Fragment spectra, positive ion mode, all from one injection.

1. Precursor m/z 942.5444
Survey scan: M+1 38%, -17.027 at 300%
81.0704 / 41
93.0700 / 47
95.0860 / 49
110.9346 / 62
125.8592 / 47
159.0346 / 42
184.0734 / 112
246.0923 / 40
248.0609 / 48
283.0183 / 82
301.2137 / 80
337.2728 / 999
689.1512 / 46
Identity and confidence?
Ion formula probably C45H86NO15P2+. Another ion of the same compound would help confirm this. Confidence 0.89. Retention time: 349 s. CE 25.
Peak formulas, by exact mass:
  m/z 337.2728 C21H37O3+
  m/z 184.0734 C5H15NO4P+
  m/z 159.0346 C3H13O3P2+
  m/z 95.0860 C7H11+
  m/z 93.0700 C7H9+
  m/z 81.0704 C6H9+

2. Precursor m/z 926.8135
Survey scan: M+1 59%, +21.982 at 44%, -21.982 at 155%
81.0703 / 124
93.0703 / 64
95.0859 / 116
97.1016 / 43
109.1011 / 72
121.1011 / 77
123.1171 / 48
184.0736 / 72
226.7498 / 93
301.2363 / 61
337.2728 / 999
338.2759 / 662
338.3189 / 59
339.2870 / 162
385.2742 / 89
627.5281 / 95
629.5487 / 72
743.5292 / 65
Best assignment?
Ion C59H108NO6+, likely [M+NH4]+ of C59H104O6; structure open. Class: Glycerolipids. Confidence 0.74. Retention time: 337 s. CE 25.
Peak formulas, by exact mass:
  m/z 629.5487 C41H73O4+
  m/z 385.2742 C25H37O3+
  m/z 337.2728 C21H37O3+
  m/z 123.1171 C9H15+
  m/z 121.1011 C9H13+
  m/z 109.1011 C8H13+
  m/z 97.1016 C7H13+
  m/z 95.0859 C7H11+
  m/z 93.0703 C7H9+
  m/z 81.0703 C6H9+

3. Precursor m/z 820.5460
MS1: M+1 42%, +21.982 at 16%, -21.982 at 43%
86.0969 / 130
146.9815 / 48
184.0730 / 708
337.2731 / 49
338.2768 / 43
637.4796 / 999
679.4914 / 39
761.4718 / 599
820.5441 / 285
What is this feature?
Likely the lipid PC 36:4;O (C44H80NO9P, [M+Na]+). Another ion of the same compound would help confirm this. Confidence 0.75. Retention time: 355 s. CE 25.
Peak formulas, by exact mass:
  m/z 820.5441 C44H80NNaO9P+ (precursor)
  m/z 761.4718 C41H71NaO9P+ (C3H9N lost)
  m/z 146.9815 C2H5NaO4P+
  m/z 86.0969 C5H12N+

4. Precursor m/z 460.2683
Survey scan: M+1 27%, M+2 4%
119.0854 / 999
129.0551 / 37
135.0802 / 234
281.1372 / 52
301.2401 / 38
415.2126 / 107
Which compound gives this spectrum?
Mass differences fit C2H7N to 415.2126. Low-mass fragments fit 119.0854 C9H11+. Retention time: 313 s. CE 25.

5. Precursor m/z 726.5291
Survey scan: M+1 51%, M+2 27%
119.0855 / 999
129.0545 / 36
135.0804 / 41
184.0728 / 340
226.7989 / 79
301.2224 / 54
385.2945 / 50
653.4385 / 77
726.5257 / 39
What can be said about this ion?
Formula candidates: C44H72NO7+, score 0.73. If right, neutral C44H71NO7, [M+H]+. Assuming C44H72NO7+: fragment formulas: 385.2945 C22H41O5+, 135.0804 C9H11O+, 119.0855 C9H11+. Retention time: 404 s. CE 25.

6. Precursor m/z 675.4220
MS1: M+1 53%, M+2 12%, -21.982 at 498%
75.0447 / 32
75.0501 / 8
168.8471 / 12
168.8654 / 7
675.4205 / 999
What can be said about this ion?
Ion formula probably C40H60NaO7+. Another ion of the same compound would help confirm this. Confidence 0.75. Retention time: 404 s. CE 25.
Peak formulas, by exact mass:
  m/z 675.4205 C40H60NaO7+ (precursor)
  m/z 75.0447 C3H7O2+

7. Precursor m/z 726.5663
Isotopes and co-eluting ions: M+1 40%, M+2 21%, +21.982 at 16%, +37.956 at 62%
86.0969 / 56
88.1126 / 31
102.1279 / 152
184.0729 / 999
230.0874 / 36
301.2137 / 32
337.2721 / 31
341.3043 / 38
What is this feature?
Low-mass fragments fit 102.1279 C6H16N+, 86.0969 C5H12N+. Retention time: 391 s. CE 25.

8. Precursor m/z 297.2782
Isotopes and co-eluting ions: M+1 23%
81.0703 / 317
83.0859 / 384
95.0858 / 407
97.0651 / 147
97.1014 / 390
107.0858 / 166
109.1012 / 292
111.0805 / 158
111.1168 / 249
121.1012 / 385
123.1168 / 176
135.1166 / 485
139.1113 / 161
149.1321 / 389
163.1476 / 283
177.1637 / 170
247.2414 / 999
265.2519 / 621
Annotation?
Ion C19H37O2+, likely [M+H]+ of C19H36O2; structure open. Class: Fatty Acyls. Confidence 0.84. Retention time: 356 s. CE 25.
Peak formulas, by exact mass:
  m/z 265.2519 C18H33O+ (CH4O lost)
  m/z 247.2414 C18H31+ (CH6O2 lost)
  m/z 163.1476 C12H19+ (C7H18O2 lost)
  m/z 149.1321 C11H17+ (C8H20O2 lost)
  m/z 139.1113 C9H15O+ (C10H22O lost)
  m/z 135.1166 C10H15+ (C9H22O2 lost)
  m/z 123.1168 C9H15+ (C10H22O2 lost)
  m/z 121.1012 C9H13+ (C10H24O2 lost)
  m/z 111.1168 C8H15+ (C11H22O2 lost)
  m/z 111.0805 C7H11O+ (C12H26O lost)
  m/z 109.1012 C8H13+ (C11H24O2 lost)
  m/z 107.0858 C8H11+ (C11H26O2 lost)
  m/z 97.1014 C7H13+
  m/z 97.0651 C6H9O+
  m/z 95.0858 C7H11+
  m/z 83.0859 C6H11+
  m/z 81.0703 C6H9+

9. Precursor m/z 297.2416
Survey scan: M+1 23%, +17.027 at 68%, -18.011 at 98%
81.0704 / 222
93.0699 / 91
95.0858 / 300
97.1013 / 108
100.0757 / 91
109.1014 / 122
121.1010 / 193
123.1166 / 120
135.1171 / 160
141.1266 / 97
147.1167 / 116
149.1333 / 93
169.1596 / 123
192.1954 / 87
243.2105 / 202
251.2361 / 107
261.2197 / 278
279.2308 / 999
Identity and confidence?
Composition C18H33O3+; not identified further. Confidence 1.00. Retention time: 324 s. CE 25.
Peak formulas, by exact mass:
  m/z 243.2105 C18H27+ (3 H2O lost)
  m/z 169.1596 C11H21O+ (C7H12O2 lost)
  m/z 149.1333 C11H17+ (C7H16O3 lost)
  m/z 147.1167 C11H15+ (C7H18O3 lost)
  m/z 141.1266 C9H17O+ (C9H16O2 lost)
  m/z 135.1171 C10H15+ (C8H18O3 lost)
  m/z 123.1166 C9H15+ (C9H18O3 lost)
  m/z 121.1010 C9H13+ (C9H20O3 lost)
  m/z 109.1014 C8H13+ (C10H20O3 lost)
  m/z 97.1013 C7H13+
  m/z 95.0858 C7H11+
  m/z 93.0699 C7H9+
  m/z 81.0704 C6H9+

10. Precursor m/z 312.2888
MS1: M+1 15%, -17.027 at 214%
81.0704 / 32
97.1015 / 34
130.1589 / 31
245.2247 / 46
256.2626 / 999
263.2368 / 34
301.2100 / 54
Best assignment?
Composition C19H38NO2+; not identified further. This scan alone may not settle the call. Retention time: 284 s. CE 25.

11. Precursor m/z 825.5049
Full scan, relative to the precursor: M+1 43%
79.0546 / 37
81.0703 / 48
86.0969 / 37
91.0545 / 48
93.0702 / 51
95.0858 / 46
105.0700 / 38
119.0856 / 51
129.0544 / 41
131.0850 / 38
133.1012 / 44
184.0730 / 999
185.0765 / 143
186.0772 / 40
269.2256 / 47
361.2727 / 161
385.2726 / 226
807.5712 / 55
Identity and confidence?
Low-mass fragments fit 119.0856 C9H11+, 93.0702 C7H9+. Retention time: 350 s. CE 25.

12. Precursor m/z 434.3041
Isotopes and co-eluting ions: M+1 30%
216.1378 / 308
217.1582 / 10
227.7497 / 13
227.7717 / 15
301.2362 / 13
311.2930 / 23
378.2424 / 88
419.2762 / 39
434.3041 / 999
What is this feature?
Formula candidates: C29H40NO2+, score 0.70. Assuming C29H40NO2+: main product ions: 378.2424 C25H32NO2+, 216.1378 C14H18NO+. Mass differences fit C4H8 to 378.2424. Retention time: 305 s. CE 25.

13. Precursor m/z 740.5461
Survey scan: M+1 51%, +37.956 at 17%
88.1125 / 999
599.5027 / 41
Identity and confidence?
Formula candidates: C45H74NO7+, score 0.41. Low-mass fragments fit 88.1125 C5H14N+. Retention time: 375 s. CE 25.

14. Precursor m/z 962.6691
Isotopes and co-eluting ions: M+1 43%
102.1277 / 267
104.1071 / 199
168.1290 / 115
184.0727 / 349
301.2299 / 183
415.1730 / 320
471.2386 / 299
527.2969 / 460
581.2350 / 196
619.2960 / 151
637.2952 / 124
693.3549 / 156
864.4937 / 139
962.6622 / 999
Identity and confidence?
Low-mass fragments fit 104.1071 C5H14NO+, 102.1277 C6H16N+. Possible markers: 104.1071 (choline). Retention time: 366 s. CE 25.

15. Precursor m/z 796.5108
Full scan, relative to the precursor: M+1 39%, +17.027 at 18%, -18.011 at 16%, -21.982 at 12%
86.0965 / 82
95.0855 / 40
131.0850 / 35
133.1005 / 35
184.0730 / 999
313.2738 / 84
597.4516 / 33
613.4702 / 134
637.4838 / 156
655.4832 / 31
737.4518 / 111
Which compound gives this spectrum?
A weak lead: PE 38:6;O2, C43H74NO10P, [M+H]+. Confidence 0.60. Retention time: 284 s. CE 25.
Peak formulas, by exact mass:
  m/z 313.2738 C19H37O3+
  m/z 184.0730 C5H15NO4P+
  m/z 86.0965 C5H12N+

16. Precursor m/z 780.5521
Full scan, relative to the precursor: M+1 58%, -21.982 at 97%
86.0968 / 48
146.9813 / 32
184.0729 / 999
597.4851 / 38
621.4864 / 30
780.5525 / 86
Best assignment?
Ion formula probably C42H80NNaO8P+. Class: Glycerophospholipids. Another ion of the same compound would help confirm this. Confidence 0.90. Retention time: 352 s. CE 25.
Peak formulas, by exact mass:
  m/z 780.5525 C42H80NNaO8P+ (precursor)
  m/z 86.0968 C5H12N+

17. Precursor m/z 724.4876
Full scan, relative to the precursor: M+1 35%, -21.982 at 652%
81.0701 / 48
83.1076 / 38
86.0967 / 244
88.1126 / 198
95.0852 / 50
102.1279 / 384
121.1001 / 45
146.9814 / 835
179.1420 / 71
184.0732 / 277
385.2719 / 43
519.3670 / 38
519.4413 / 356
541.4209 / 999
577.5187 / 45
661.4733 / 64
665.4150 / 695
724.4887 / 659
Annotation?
Composition C38H72NNaO8P+; not identified further. Class: Glycerophospholipids. Confidence 0.98. Retention time: 384 s. CE 25.
Peak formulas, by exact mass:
  m/z 724.4887 C38H72NNaO8P+ (precursor)
  m/z 665.4150 C35H63NaO8P+ (C3H9N lost)
  m/z 146.9814 C2H5NaO4P+
  m/z 102.1279 C6H16N+
  m/z 95.0852 C7H11+
  m/z 88.1126 C5H14N+
  m/z 86.0967 C5H12N+
  m/z 81.0701 C6H9+

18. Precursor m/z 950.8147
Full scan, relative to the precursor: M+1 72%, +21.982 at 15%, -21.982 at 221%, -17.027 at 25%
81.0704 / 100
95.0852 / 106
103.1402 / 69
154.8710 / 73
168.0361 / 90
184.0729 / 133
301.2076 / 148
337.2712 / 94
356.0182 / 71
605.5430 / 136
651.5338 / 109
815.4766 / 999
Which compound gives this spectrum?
Ion formula probably C61H108NO6+. Some main peaks are unassigned, so the spectrum may be mixed. Retention time: 385 s. CE 25.

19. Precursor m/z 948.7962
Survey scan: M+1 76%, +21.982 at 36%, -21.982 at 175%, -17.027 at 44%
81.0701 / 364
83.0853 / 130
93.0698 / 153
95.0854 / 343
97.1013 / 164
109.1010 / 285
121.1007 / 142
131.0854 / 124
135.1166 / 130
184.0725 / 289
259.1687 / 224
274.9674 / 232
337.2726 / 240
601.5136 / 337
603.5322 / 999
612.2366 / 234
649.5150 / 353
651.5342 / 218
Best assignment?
Composition C61H106NO6+; not identified further. Class: Glycerolipids. Confidence 1.00. Retention time: 271 s. CE 25.
Peak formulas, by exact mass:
  m/z 651.5342 C43H71O4+
  m/z 259.1687 C17H23O2+
  m/z 184.0725 C9H12O4+•
  m/z 135.1166 C10H15+
  m/z 131.0854 C10H11+
  m/z 121.1007 C9H13+
  m/z 109.1010 C8H13+
  m/z 97.1013 C7H13+
  m/z 95.0854 C7H11+
  m/z 93.0698 C7H9+
  m/z 83.0853 C6H11+
  m/z 81.0701 C6H9+

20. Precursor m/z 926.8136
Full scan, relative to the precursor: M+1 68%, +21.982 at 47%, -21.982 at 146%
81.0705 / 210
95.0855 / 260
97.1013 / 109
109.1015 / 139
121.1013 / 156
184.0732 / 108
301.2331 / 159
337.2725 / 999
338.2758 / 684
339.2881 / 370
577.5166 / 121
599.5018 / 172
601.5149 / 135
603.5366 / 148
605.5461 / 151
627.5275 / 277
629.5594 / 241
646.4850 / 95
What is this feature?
Ion formula probably C59H108NO6+. Retention time: 382 s. CE 25.

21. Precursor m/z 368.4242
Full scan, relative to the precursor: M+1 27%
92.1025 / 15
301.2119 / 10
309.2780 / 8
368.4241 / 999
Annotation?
Ion formula probably C25H54N+. Retention time: 319 s. CE 25.

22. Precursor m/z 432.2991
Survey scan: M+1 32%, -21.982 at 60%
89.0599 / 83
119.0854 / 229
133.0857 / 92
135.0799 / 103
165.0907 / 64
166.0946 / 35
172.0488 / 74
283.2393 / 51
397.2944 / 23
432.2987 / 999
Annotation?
Low-mass fragments fit 119.0854 C9H11+, 89.0599 C4H9O2+. Possible markers: 89.0599 (polyethylene glycol unit). Retention time: 351 s. CE 25.

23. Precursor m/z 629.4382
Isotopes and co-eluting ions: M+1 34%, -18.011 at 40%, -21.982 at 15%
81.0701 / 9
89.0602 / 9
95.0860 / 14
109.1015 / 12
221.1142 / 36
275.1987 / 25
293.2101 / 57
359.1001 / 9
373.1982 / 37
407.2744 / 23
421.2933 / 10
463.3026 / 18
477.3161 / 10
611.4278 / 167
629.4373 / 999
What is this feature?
Low-mass fragments fit 109.1015 C8H13+, 95.0860 C7H11+, 89.0602 C4H9O2+, 81.0701 C6H9+. Retention time: 356 s. CE 25.

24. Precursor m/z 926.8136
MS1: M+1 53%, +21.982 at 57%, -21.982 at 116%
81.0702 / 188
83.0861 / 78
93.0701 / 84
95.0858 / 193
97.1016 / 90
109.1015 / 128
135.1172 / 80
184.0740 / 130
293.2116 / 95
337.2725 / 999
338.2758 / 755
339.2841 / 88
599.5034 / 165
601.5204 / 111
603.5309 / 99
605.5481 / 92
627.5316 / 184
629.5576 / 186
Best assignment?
Ion formula probably C59H108NO6+. Retention time: 274 s. CE 25.

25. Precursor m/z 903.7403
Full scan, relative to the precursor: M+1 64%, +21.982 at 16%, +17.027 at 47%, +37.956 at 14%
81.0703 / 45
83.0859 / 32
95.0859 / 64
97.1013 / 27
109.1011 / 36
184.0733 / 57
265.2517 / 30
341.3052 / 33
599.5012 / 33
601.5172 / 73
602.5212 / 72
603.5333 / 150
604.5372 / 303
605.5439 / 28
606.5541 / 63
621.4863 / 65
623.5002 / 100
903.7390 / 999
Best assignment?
Composition C57H100NaO6+; not identified further. Class: Glycerolipids. Confidence 0.93. Retention time: 356 s. CE 25.
Peak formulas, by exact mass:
  m/z 903.7390 C57H100NaO6+ (precursor)
  m/z 623.5002 C39H68NaO4+
  m/z 601.5172 C37H70NaO4+
  m/z 599.5012 C37H68NaO4+
  m/z 341.3052 C21H41O3+
  m/z 265.2517 C16H34NaO+
  m/z 184.0733 C9H12O4+•
  m/z 109.1011 C8H13+
  m/z 97.1013 C7H13+
  m/z 95.0859 C7H11+
  m/z 83.0859 C6H11+
  m/z 81.0703 C6H9+

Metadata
Instrument: Thermo Q Exactive Plus Orbitrap
Run type: pooled QC
Method: positive mode, reversed phase C18
This injection: chromatography: Reversed phase; ACQUITY UPLC CSH C18 (100 x 2.1mm,1.7um); material: Liver
Title: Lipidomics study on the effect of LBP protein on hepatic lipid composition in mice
